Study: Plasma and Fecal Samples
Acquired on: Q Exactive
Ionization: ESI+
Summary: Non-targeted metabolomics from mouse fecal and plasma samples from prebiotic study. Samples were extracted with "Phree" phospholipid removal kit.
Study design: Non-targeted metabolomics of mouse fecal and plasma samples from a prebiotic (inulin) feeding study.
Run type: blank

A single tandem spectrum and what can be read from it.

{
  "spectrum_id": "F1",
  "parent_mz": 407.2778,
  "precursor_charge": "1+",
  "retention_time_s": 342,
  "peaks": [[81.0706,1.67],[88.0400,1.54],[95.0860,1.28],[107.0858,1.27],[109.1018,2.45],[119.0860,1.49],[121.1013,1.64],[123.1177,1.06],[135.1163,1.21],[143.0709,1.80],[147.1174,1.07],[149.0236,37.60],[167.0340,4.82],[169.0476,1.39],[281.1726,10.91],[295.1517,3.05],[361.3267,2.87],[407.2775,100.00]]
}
Tentative composition C22H40NaO5+. This ion alone may not settle the call.
